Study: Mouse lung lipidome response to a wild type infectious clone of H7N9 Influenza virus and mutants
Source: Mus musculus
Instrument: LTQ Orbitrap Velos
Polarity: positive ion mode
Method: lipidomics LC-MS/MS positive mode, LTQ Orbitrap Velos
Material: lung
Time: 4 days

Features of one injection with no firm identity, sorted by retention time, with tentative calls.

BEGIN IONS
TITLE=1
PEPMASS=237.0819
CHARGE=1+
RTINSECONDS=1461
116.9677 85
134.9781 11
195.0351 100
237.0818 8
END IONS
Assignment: Likely calcium adduct ion: CaC8H21O3S+. Confidence 0.93.

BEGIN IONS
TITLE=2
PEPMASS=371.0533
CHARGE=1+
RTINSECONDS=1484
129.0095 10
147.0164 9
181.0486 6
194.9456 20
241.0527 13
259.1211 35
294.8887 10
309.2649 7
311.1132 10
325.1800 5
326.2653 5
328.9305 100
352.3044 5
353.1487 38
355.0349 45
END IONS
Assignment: Likely metal adduct ion. This scan alone may not settle the call. Confidence 0.76.

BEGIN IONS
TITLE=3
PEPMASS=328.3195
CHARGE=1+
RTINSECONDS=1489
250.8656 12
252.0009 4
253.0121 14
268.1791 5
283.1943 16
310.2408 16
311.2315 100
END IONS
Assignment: The ion is C20H42NO2+. Some main peaks are unassigned, so the spectrum may be mixed.

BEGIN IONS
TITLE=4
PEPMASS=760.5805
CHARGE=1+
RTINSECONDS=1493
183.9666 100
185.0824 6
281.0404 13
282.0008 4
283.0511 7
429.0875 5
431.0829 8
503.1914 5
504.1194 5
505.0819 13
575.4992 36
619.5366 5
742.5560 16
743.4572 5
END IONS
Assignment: The ion is C42H83NO8P+. Some main peaks are unassigned, so the spectrum may be mixed.

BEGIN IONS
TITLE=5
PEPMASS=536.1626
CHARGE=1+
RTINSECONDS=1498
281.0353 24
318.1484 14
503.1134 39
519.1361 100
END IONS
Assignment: Likely siloxane background ion. This scan alone may not settle the call. Confidence 0.93.

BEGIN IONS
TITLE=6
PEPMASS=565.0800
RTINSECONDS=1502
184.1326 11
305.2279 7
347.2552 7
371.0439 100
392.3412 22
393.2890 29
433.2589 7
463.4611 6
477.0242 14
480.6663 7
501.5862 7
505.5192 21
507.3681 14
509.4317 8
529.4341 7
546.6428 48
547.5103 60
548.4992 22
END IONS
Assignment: Ion formula probably C16H27N2O16P2+. This scan alone may not settle the call. Some main peaks are unassigned, so the spectrum may be mixed.

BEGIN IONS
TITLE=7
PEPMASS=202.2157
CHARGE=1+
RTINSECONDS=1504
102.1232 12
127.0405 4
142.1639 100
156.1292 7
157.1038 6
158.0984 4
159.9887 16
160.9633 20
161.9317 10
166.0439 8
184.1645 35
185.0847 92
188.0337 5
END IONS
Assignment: Ion formula probably C12H28NO+. Some main peaks are unassigned, so the spectrum may be mixed.

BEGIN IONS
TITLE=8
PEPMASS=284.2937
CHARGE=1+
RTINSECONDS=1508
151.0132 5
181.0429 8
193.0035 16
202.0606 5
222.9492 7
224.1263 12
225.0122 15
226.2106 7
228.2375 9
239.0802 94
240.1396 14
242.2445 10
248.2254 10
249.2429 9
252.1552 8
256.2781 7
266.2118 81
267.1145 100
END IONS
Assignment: Ion formula probably C18H38NO+. Some main peaks are unassigned, so the spectrum may be mixed.

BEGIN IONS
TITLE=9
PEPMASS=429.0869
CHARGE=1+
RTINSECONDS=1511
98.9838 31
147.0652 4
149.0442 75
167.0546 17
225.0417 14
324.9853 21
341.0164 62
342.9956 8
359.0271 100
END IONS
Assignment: Likely siloxane background ion. Confidence 0.95.

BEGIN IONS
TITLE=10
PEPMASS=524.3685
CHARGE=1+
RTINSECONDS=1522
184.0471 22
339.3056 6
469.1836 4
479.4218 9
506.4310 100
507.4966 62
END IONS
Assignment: The ion is C26H55NO7P+. This scan alone may not settle the call. Some main peaks are unassigned, so the spectrum may be mixed.

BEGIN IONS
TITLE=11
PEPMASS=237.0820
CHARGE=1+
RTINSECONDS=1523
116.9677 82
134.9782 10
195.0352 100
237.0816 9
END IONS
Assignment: Likely calcium adduct ion: CaC8H21O3S+. Confidence 0.93.

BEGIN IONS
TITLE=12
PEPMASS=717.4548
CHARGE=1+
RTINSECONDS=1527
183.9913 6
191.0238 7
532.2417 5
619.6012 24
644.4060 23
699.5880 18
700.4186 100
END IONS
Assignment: Ion formula probably C42H61N4O6+. This scan alone may not settle the call.

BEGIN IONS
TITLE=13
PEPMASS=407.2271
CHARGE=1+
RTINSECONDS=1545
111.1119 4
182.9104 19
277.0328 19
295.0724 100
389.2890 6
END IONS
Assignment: The ion is C20H39O4S2+. This scan alone may not settle the call. Some main peaks are unassigned, so the spectrum may be mixed.

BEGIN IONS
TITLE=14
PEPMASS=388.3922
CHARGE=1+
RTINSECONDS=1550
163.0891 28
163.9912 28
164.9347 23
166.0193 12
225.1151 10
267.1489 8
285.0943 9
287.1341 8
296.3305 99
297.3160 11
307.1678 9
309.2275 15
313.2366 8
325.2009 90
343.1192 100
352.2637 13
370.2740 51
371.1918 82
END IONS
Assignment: Ion formula probably C27H50N+.

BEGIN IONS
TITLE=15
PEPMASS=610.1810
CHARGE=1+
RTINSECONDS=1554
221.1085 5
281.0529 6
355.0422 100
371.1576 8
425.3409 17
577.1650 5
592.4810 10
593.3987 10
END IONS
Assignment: Likely siloxane background ion. This scan alone may not settle the call. Confidence 0.93.
